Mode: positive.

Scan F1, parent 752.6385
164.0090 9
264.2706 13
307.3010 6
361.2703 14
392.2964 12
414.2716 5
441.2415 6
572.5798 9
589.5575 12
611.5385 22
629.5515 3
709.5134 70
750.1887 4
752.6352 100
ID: Ion formula C45H86NO7+; adduct and structure open. Another ion of the same compound would help confirm this. Retention time: 7.7 min.

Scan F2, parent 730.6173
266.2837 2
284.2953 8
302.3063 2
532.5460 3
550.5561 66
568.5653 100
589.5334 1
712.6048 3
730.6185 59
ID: Probably HexCer 36:0;O2, C42H83NO8, as [M+H]+. Retention time: 7.1 min.
Annotated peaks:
  284.2953 C18H38NO+
  550.5561 C36H72NO2+
  568.5653 C36H74NO3+
  730.6185 precursor

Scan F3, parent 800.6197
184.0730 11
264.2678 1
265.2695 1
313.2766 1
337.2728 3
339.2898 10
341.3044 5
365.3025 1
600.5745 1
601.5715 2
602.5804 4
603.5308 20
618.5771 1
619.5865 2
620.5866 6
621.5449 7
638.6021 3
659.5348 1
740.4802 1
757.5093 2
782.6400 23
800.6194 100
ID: Ion formula probably C45H87NO8P+. This scan alone may not settle the call. Retention time: 7.3 min.
Annotated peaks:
  184.0730 C5H15NO4P+
  337.2728 C21H37O3+
  339.2898 C21H39O3+
  341.3044 C21H41O3+
  365.3025 C23H41O3+
  601.5715 C44H73+
  603.5308 C39H71O4+
  621.5449 C39H73O5+
  800.6194 precursor

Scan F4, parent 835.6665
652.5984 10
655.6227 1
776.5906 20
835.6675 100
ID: Probably SM 42:2;O2, C47H93N2O6P, as [M+Na]+. Retention time: 7.9 min.
Annotated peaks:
  776.5906 C44H84NNaO6P+
  835.6675 precursor

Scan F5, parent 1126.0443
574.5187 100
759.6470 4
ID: Ion formula probably C70H138N2NaO6+. Another ion of the same compound would help confirm this. Some main peaks are unassigned, so the spectrum may be mixed. Retention time: 7.2 min.

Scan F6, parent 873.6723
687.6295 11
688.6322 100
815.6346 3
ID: Ion formula probably C46H95N2NaO9P+. Another ion of the same compound would help confirm this. Retention time: 7.6 min.

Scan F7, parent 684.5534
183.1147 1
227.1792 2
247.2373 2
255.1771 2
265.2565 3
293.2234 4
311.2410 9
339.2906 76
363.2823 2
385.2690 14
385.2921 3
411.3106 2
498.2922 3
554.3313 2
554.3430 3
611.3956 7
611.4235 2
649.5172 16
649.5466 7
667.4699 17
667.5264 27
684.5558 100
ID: Ion formula probably C43H74NO5+. Retention time: 7.6 min.
Annotated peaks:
  339.2906 C21H39O3+
  649.5172 C43H69O4+
  667.5264 C43H71O5+
  684.5558 precursor

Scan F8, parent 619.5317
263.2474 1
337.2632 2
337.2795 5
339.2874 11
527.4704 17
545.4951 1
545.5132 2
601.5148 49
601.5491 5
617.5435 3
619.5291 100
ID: Ion C39H71O5+, likely [M+H]+ of C39H70O5; structure open. This scan alone may not settle the call. Retention time: 7.7 min.
Annotated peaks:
  339.2874 C21H39O3+
  601.5148 C39H69O4+
  619.5291 precursor

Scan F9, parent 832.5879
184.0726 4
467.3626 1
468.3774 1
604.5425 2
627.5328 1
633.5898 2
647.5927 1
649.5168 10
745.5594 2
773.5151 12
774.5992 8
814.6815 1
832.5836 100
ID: Ion formula probably C46H84NNaO8P+. This scan alone may not settle the call. Retention time: 7.1 min.

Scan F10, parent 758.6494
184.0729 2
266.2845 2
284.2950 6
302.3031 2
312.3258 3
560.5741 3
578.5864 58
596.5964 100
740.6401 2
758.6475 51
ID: Probably HexCer 38:0;O2, C44H87NO8, as [M+H]+. Retention time: 7.6 min.
Annotated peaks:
  284.2950 C18H38NO+
  578.5864 C38H76NO2+
  596.5964 C38H78NO3+
  758.6475 precursor

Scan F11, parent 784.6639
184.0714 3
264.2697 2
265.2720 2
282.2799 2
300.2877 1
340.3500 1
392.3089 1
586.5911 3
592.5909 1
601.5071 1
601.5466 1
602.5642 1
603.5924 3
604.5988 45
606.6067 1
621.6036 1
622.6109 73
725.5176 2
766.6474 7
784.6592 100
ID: Precursor loses C6H10O5 to 622.6109, C6H12O6 to 604.5988. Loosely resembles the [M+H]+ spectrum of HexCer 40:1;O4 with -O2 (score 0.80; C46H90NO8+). Retention time: 7.7 min.

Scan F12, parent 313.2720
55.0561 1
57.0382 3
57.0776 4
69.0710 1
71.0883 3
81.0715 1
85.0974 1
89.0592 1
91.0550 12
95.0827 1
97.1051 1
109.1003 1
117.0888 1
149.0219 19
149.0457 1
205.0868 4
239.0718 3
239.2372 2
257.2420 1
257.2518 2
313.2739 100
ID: Ion formula probably C19H37O3+. May be an in-source fragment. Retention time: 7.1 min.

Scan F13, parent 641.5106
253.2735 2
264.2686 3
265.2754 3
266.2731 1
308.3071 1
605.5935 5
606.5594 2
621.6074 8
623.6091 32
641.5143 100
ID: Ion formula C39H70NaO5+; adduct and structure open. Another ion of the same compound would help confirm this. Retention time: 7.7 min.

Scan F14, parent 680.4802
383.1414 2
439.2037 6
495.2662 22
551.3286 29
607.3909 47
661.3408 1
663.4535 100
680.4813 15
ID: [M+NH4]+ of C42H63O4P; best candidate, uncertain: Tris(2,4-di-tert-butylphenyl)phosphate, CC(C)(C)c1ccc(OP(=O)(Oc2ccc(C(C)(C)C)cc2C(C)(C)C)Oc2ccc(C(C)(C)C)cc2C(C)(C)C)c(C(C)(C)C)c1. Retention time: 7.6 min.
Structure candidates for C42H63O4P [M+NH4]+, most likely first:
  Tris(2,4-di-tert-butylphenyl)phosphate, CC(C)(C)c1ccc(OP(=O)(Oc2ccc(C(C)(C)C)cc2C(C)(C)C)Oc2ccc(C(C)(C)C)cc2C(C)(C)C)c(C(C)(C)C)c1, p=0.61
  tris(3,5-ditert-butylphenyl) phosphate, CC(C)(C)c1cc(OP(=O)(Oc2cc(C(C)(C)C)cc(C(C)(C)C)c2)Oc2cc(C(C)(C)C)cc(C(C)(C)C)c2)cc(C(C)(C)C)c1, p=0.04
  something else, p=0.35
Annotated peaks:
  439.2037 C26H32O4P+
  495.2662 C30H40O4P+
  551.3286 C34H48O4P+
  607.3909 C38H56O4P+
  663.4535 C42H64O4P+
  680.4813 precursor

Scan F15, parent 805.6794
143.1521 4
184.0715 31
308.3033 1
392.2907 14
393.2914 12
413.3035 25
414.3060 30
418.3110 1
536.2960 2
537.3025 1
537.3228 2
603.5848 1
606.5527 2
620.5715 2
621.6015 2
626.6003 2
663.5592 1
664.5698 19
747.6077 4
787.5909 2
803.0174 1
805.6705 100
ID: Ion formula probably C45H94N2O7P+. This scan alone may not settle the call. Retention time: 7.6 min.
Annotated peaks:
  392.2907 C20H43NO4P+
  603.5848 C37H80O3P+
  620.5715 C36H79NO4P+
  805.6705 precursor

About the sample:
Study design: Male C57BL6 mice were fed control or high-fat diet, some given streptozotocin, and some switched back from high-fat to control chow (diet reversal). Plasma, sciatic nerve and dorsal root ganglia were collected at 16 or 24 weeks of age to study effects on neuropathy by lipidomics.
Run type: pooled QC
Study: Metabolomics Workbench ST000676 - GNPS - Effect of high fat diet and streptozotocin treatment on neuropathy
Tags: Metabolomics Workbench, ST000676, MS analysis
